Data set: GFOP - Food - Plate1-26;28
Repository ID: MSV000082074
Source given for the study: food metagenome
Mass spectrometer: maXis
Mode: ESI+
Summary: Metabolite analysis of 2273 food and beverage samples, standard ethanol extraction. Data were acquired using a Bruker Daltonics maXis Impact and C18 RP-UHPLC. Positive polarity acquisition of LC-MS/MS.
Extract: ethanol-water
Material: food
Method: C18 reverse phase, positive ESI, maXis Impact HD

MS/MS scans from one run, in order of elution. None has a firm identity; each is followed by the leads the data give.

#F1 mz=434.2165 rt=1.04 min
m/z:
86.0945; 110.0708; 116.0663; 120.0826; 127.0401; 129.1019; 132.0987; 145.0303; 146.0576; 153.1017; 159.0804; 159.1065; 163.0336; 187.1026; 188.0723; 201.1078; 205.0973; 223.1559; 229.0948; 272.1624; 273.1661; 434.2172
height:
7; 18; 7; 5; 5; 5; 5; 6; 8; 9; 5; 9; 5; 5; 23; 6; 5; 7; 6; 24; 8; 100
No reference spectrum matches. No confident formula. Mass differences fit C6H10O5 to 272.1624.

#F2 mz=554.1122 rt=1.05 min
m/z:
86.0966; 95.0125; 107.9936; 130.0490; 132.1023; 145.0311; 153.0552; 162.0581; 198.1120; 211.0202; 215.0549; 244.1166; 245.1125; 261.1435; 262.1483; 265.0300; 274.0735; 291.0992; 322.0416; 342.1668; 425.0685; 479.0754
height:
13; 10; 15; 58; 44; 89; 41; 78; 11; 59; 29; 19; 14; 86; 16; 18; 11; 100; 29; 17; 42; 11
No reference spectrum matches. No confident formula. Mass differences fit C5H7NO3 to 425.0685. Fragments with one fitting formula: 132.1023 C6H14NO2+, 130.0490 C5H8NO3+, 95.0125 C5H3O2+, 86.0966 C5H12N+.

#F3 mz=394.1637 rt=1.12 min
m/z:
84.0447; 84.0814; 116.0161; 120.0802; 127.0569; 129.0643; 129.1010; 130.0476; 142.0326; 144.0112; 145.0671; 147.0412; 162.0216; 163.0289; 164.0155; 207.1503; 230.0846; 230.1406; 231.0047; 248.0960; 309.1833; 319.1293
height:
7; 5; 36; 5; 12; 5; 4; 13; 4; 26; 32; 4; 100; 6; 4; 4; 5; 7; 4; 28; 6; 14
[M+H]+ of C15H27N3O7S; a weak lead is CCCC(O)CSCC(NC(=O)CCC(N)C(=O)O)C(=O)NCC(=O)O or something close to it. Estimated probability 0.52.
Chance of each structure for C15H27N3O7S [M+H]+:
- NC(CCC(=O)NC(CSCCCCCO)C(=O)NCC(=O)O)C(=O)O: 0.09
- CC(C)(CCO)SCC(NC(=O)CCC(N)C(=O)O)C(=O)NCC(=O)O: 0.09
- CCCC(O)CSCC(NC(=O)CCC(N)C(=O)O)C(=O)NCC(=O)O: 0.05
- not listed: 0.77
Peaks:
- 319.1293 C13H23N2O5S+ loss of C2H5NO2
- 230.0846 C10H16NO3S+ loss of C5H12N2O4
- 207.1503 C9H23N2OS+ loss of C6H5NO6
- 162.0216 C5H8NO3S+
- 145.0671 C7H13OS+
- 144.0112 C5H6NO2S+
- 142.0326 C6H8NOS+
- 129.0643 C5H9N2O2+
- 127.0569 C7H11S+
- 120.0802 C8H10N+
- 116.0161 C4H6NOS+
- 84.0814 C5H10N+
- 84.0447 C4H6NO+

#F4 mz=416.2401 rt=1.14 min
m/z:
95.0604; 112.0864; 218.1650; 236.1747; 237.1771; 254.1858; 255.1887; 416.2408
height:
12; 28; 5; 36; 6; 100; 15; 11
C19H34N3O7+; most likely C19H33N3O7 as [M+H]+. No structure assigned. Estimated probability 0.81.
Peaks:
- 416.2408 precursor
- 254.1858 C13H24N3O2+ loss of C6H10O5
- 236.1747 C13H22N3O+ loss of C6H12O6
- 218.1650 C13H20N3+ loss of C6H14O7
- 112.0864 C5H10N3+
- 95.0604 C5H7N2+

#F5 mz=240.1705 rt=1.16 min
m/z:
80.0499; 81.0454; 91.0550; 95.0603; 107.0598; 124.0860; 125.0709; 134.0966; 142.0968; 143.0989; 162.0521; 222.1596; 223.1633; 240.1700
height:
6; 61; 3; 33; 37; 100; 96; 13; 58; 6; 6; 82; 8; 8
Likely CCCCCC(=O)NC(CO)Cc1cnc[nH]1 (C12H21N3O2, [M+H]+). Estimated probability 0.73.
Chance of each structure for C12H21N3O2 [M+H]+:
- CCCCCC(=O)NC(CO)Cc1cnc[nH]1: 0.73
- not listed: 0.27
Peaks:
- 240.1700 precursor
- 222.1596 C12H20N3O+ loss of H2O
- 142.0968 C6H12N3O+ loss of C6H10O
- 134.0966 C9H12N+ loss of C3H10N2O2
- 125.0709 C6H9N2O+ loss of C6H13NO
- 124.0860 C6H10N3+ loss of C6H12O2
- 107.0598 C6H7N2+ loss of C6H15NO2
- 95.0603 C5H7N2+ loss of C7H15NO2
- 81.0454 C4H5N2+ loss of C8H17NO2
- 80.0499 C5H6N+ loss of C7H16N2O2

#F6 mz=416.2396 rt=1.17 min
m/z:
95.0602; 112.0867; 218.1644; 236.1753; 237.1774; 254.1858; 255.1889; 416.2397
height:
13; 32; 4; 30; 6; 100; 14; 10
C19H34N3O7+; most likely C19H33N3O7 as [M+H]+. No structure assigned. Estimated probability 0.81.
Peaks:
- 416.2397 precursor
- 254.1858 C13H24N3O2+ loss of C6H10O5
- 236.1753 C13H22N3O+ loss of C6H12O6
- 112.0867 C5H10N3+
- 95.0602 C5H7N2+

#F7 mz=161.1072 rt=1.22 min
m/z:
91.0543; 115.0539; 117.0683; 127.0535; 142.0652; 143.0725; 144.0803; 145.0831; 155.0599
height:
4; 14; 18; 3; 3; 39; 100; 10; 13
Likely Tryptamine, NCCc1c[nH]c2ccccc12 (C10H12N2, [M+H]+). Estimated probability 0.83.
Chance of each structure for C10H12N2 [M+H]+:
- Tryptamine, NCCc1c[nH]c2ccccc12: 0.83
- not listed: 0.17
Peaks:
- 144.0803 C10H10N+ loss of NH3
- 117.0683 C9H9+ loss of CH4N2
- 115.0539 C9H7+ loss of CH6N2

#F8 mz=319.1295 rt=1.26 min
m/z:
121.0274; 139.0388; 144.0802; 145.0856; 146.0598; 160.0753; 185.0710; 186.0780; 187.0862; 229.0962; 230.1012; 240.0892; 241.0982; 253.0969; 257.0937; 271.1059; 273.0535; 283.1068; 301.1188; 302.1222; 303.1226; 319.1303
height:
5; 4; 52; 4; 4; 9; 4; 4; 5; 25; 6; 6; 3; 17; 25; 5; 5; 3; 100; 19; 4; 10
C16H19N2O5+; most likely C16H18N2O5 as [M+H]+. No structure assigned. Estimated probability 0.81.
Peaks:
- 319.1303 precursor
- 301.1188 C16H17N2O4+ loss of H2O
- 271.1059 C15H15N2O3+ loss of CH4O2
- 253.0969 C15H13N2O2+ loss of CH6O3
- 229.0962 C13H13N2O2+ loss of C3H6O3
- 187.0862 C11H11N2O+ loss of C5H8O4
- 185.0710 C11H9N2O+ loss of C5H10O4
- 160.0753 C10H10NO+ loss of C6H9NO4
- 146.0598 C9H8NO+ loss of C7H11NO4
- 144.0802 C10H10N+ loss of C6H9NO5
- 121.0274 C7H5O2+ loss of C9H14N2O3

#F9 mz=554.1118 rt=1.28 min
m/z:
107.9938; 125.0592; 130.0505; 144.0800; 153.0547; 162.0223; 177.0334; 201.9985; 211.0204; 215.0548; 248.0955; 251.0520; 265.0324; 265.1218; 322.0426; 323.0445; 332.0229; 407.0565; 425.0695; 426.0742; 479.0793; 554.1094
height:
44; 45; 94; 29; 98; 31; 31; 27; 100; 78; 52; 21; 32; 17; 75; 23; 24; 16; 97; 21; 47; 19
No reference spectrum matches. No confident formula. Mass differences fit C2H5NO2 to 479.0793, C5H7NO3 to 425.0695. Fragments with one fitting formula: 144.0800 C10H10N+.

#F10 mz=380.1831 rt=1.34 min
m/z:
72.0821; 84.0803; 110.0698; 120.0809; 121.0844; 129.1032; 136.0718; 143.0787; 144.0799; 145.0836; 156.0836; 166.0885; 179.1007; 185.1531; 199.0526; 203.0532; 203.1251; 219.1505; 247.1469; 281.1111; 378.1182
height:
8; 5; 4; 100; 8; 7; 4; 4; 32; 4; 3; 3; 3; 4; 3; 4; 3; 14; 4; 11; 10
[M+H]+ of C18H25N3O6; a weak lead is Asp-Val-Phe, CC(C)C(NC(=O)C(N)CC(=O)O)C(=O)NC(Cc1ccccc1)C(=O)O or something close to it. Estimated probability 0.52.
Peaks:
- 281.1111 C13H17N2O5+ loss of C5H9NO
- 144.0799 C10H10N+
- 120.0809 C8H10N+
- 110.0698 C5H8N3+
- 84.0803 C5H10N+

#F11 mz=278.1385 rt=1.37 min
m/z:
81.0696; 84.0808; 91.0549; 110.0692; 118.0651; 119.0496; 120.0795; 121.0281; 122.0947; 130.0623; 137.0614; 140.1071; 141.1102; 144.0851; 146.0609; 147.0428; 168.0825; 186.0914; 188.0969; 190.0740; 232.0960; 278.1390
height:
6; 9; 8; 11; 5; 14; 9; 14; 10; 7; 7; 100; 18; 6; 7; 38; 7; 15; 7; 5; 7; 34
C15H20NO4+; most likely C15H19NO4 as [M+H]+. No structure assigned. Estimated probability 0.76.
Peaks:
- 278.1390 precursor
- 232.0960 C13H14NO3+ loss of C2H6O
- 186.0914 C12H12NO+ loss of C3H8O3
- 147.0428 C9H7O2+ loss of C6H13NO2
- 140.1071 C8H14NO+ loss of C7H6O3
- 122.0947 C8H12N+ loss of C7H8O4
- 121.0281 C7H5O2+ loss of C8H15NO2
- 120.0795 C8H10N+ loss of C7H10O4
- 119.0496 C8H7O+ loss of C7H13NO3
- 118.0651 C8H8N+ loss of C7H12O4
- 91.0549 C7H7+ loss of C8H13NO4
- 84.0808 C5H10N+ loss of C10H10O4
- 81.0696 C6H9+ loss of C9H11NO4

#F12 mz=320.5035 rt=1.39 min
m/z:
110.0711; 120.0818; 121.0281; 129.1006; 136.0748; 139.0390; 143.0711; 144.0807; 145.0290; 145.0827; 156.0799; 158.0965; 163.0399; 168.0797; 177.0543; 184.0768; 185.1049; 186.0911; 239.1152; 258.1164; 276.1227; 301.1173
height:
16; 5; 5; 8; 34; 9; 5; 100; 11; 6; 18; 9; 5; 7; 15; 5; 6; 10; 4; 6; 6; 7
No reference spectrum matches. No confident formula.

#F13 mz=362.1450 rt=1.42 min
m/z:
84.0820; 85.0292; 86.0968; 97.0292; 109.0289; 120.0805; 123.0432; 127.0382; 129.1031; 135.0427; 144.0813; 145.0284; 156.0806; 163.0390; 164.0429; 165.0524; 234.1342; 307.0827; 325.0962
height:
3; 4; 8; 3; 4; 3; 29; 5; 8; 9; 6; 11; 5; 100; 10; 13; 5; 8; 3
C15H24NO9+; most likely C15H20O9 as [M+NH4]+. No structure assigned. Estimated probability 0.73.
Chance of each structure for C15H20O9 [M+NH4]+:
- O=C(C=Cc1ccc(O)c(O)c1)OCC(O)C(O)C(O)C(O)CO (in silico): 0.18
- not listed: 0.82
Peaks:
- 234.1342 C10H20NO5+ loss of C5H4O4
- 163.0390 C9H7O3+ loss of C6H17NO6
- 156.0806 C11H10N+
- 145.0284 C9H5O2+
- 135.0427 C8H7O2+
- 127.0382 C6H7O3+
- 123.0432 C7H7O2+
- 109.0289 C6H5O2+

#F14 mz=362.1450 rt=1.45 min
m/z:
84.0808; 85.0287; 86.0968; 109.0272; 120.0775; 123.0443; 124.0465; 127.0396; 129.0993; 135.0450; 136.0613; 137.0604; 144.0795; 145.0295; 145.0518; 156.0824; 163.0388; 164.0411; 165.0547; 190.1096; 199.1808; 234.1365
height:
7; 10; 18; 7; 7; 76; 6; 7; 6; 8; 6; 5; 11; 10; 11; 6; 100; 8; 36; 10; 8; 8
C15H24NO9+; most likely C15H20O9 as [M+NH4]+. No structure assigned. Estimated probability 0.72.
Chance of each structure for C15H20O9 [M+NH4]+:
- O=C(C=Cc1ccc(O)c(O)c1)OCC(O)C(O)C(O)C(O)CO (in silico): 0.18
- not listed: 0.82
Peaks:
- 165.0547 C9H9O3+ loss of C6H15NO6
- 163.0388 C9H7O3+ loss of C6H17NO6
- 137.0604 C8H9O2+
- 127.0396 C6H7O3+
- 123.0443 C7H7O2+
- 109.0272 C6H5O2+
- 85.0287 C4H5O2+

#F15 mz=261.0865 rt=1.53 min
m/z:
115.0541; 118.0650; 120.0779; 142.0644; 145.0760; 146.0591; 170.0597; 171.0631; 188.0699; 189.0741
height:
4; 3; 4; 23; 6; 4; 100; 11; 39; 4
[M+H]+ of C13H12N2O4; best candidate, uncertain: O=C(O)C1Cc2c([nH]c3ccccc23)C(C(=O)O)N1. Estimated probability 0.59.
Chance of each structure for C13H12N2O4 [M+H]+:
- O=C(O)C1Cc2c([nH]c3ccccc23)C(C(=O)O)N1: 0.59
- not listed: 0.41
Peaks:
- 188.0699 C11H10NO2+ loss of C2H3NO2
- 170.0597 C11H8NO+ loss of C2H5NO3
- 146.0591 C9H8NO+ loss of C4H5NO3
- 145.0760 C9H9N2+ loss of C4H4O4
- 142.0644 C10H8N+ loss of C3H5NO4

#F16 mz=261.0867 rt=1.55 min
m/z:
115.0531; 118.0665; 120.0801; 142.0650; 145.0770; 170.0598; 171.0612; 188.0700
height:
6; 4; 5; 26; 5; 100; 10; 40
[M+H]+ of C13H12N2O4; best candidate, uncertain: O=C(O)C1Cc2c([nH]c3ccccc23)C(C(=O)O)N1. Estimated probability 0.59.
Chance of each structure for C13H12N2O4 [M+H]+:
- O=C(O)C1Cc2c([nH]c3ccccc23)C(C(=O)O)N1: 0.59
- not listed: 0.41
Peaks:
- 188.0700 C11H10NO2+ loss of C2H3NO2
- 170.0598 C11H8NO+ loss of C2H5NO3
- 142.0650 C10H8N+ loss of C3H5NO4
- 120.0801 C8H10N+ loss of C5H3NO4
- 115.0531 C9H7+ loss of C4H6N2O4

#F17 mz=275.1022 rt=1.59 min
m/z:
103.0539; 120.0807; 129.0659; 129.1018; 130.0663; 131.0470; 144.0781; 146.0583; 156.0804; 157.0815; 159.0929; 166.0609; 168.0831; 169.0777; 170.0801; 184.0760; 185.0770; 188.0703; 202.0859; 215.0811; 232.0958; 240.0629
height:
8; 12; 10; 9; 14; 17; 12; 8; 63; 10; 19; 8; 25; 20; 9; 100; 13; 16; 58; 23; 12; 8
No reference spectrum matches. Ranked ion formulas (unconfirmed): C14H15N2O4+ (score 0.57, explains 68%). Top candidate: [M+H]+ of C14H14N2O4. Under C14H15N2O4+: fragments: 240.0629 C14H10NO3+, 232.0958 C13H14NO3+, 215.0811 C12H11N2O2+, 202.0859 C12H12NO2+, 188.0703 C11H10NO2+, 184.0760 C12H10NO+, 156.0804 C11H10N+, 146.0583 C9H8NO+, 129.0659 C5H9N2O2+, 120.0807 C8H10N+, 103.0539 C8H7+. Mass differences fit HNCO to 232.0958, C2H4O2 to 215.0811.

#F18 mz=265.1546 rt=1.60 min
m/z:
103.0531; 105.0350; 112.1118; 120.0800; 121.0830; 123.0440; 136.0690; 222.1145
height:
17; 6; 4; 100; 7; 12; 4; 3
[M+H]+ of C14H20N2O3; a weak lead is Phenylalanylvaline, CC(C)C(NC(=O)C(N)Cc1ccccc1)C(=O)O or something close to it. Estimated probability 0.65.
Chance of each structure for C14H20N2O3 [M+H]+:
- Phenylalanylvaline, CC(C)C(NC(=O)C(N)Cc1ccccc1)C(=O)O: 0.65
- not listed: 0.35
Peaks:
- 123.0440 C7H7O2+ loss of C7H14N2O
- 120.0800 C8H10N+ loss of C6H11NO3
- 103.0531 C8H7+ loss of C6H14N2O3

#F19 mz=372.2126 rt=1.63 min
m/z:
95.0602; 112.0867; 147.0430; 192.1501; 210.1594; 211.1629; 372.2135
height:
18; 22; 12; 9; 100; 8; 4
C17H30N3O6+; most likely C17H29N3O6 as [M+H]+. No structure assigned. Estimated probability 0.79.
Chance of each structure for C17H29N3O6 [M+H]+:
- CCCCCC(=O)NCCc1cncn1C1OC(CO)C(O)C(O)C1O (in silico): 0.13
- not listed: 0.87
Peaks:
- 372.2135 precursor
- 210.1594 C11H20N3O+ loss of C6H10O5
- 147.0430 C9H7O2+
- 112.0867 C5H10N3+
- 95.0602 C5H7N2+

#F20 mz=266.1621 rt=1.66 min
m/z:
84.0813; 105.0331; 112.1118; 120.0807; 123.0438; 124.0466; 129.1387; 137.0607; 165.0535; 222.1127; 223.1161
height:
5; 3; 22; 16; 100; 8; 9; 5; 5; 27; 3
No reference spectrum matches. No confident formula. Fragments with one fitting formula: 129.1387 C7H17N2+, 120.0807 C8H10N+, 112.1118 C7H14N+. Commonly read as 120.0807 (phenylalanine immonium), though other structures fit.

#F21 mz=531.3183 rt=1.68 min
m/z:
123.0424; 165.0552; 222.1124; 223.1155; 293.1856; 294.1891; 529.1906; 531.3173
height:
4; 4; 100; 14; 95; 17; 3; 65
Likely Kukoamine A, O=C(CCc1ccc(O)c(O)c1)NCCCNCCCCNCCCNC(=O)CCc1ccc(O)c(O)c1 (C28H42N4O6, [M+H]+). Estimated probability 0.79.
Chance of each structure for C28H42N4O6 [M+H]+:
- Kukoamine A, O=C(CCc1ccc(O)c(O)c1)NCCCNCCCCNCCCNC(=O)CCc1ccc(O)c(O)c1: 0.79
- Kukoamine B, NCCCN(CCCCNCCCNC(=O)CCc1ccc(O)c(O)c1)C(=O)CCc1ccc(O)c(O)c1: 0.14
- not listed: 0.07
Peaks:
- 531.3173 precursor
- 293.1856 C16H25N2O3+
- 222.1124 C12H16NO3+
- 165.0552 C9H9O3+

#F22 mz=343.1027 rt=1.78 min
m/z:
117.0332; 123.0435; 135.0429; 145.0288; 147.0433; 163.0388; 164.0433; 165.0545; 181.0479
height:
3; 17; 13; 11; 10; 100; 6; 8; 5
[M+H]+ of C15H18O9; a weak lead is Caffeic acid hexoside, O=C(C=Cc1ccc(O)c(O)c1)OC1OC(CO)C(O)C(O)C1O or something close to it. Class: Cinnamic acids and derivatives. Estimated probability 0.58.
Chance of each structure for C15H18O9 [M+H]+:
- Caffeic acid hexoside, O=C(C=Cc1ccc(O)c(O)c1)OC1OC(CO)C(O)C(O)C1O: 0.58
- Caffeic acid 3-glucoside, O=C(O)C=Cc1ccc(O)c(OC2OC(CO)C(O)C(O)C2O)c1: 0.04
- not listed: 0.38
Peaks:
- 181.0479 C9H9O4+ loss of C6H10O5
- 165.0545 C9H9O3+ loss of C6H10O6
- 163.0388 C9H7O3+ loss of C6H12O6
- 147.0433 C9H7O2+ loss of C6H12O7
- 145.0288 C9H5O2+ loss of C6H14O7
- 135.0429 C8H7O2+
- 123.0435 C7H7O2+
